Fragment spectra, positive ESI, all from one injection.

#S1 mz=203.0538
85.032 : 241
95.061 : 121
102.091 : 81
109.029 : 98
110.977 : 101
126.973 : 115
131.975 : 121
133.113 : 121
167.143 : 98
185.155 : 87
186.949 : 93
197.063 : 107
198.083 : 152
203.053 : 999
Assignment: Small ions: 95.061 C5H7N2+. Formula: undetermined. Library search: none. Retention time: 0.8 min.

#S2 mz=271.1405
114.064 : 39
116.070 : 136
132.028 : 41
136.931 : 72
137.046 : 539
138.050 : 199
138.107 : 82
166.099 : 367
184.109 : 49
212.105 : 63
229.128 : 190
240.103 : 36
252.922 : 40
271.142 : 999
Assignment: Tentative composition C11H19N4O4+. Retention time: 0.8 min.
Peak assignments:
137.046 C5H5N4O+
166.099 C8H12N3O+
184.109 C8H14N3O2+
212.105 C9H14N3O3+
271.142 C11H19N4O4+ (precursor)

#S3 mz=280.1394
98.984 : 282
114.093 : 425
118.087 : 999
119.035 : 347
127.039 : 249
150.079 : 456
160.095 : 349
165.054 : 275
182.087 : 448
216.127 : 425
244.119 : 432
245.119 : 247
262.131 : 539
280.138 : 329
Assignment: Tentative composition C11H22NO7+. Retention time: 0.6 min.

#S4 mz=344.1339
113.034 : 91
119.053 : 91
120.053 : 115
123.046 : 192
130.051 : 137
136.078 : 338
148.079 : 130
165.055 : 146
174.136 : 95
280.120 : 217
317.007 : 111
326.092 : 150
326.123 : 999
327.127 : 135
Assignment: Tentative composition C15H22NO8+. Retention time: 0.7 min.

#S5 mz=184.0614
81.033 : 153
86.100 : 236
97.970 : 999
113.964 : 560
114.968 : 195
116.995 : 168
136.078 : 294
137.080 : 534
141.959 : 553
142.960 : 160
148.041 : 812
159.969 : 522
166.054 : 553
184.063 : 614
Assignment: Neutral losses: 2 H2O to 148.041. Formula: undetermined. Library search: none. Retention time: 0.8 min.

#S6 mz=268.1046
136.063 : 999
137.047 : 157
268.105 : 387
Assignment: [M+H]+ of C10H13N5O4, probably Adenosine, Nc1ncnc2c1ncn2C1OC(CO)C(O)C1O. Retention time: 0.8 min.
Possible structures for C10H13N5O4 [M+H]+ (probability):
Adenosine, Nc1ncnc2c1ncn2C1OC(CO)C(O)C1O, p=0.84
something else, p=0.16
Peak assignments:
136.063 C5H6N5+ protonated adenine
137.047 C5H5N4O+
268.105 C10H14N5O4+ (precursor)

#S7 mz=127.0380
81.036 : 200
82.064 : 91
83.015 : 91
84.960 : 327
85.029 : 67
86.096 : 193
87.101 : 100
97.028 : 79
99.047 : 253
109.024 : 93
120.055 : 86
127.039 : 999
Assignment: Neutral losses: CH2O to 97.028. Small ions: 85.029 C4H5O2+. Formula: undetermined. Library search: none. Retention time: 0.6 min.

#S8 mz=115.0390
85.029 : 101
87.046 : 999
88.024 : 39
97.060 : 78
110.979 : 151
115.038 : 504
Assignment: Neutral losses: CH2O to 85.029. Small ions: 85.029 C4H5O2+. Formula: undetermined. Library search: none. Retention time: 0.8 min.

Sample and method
Organism: Mus musculus
Instrument: maXis 4G
Study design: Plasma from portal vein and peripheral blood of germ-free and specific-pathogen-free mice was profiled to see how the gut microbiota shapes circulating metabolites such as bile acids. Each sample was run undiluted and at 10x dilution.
Run details: material: peripheral blood plasma; setting: germ-free; dose: undiluted; extract: methanol
Data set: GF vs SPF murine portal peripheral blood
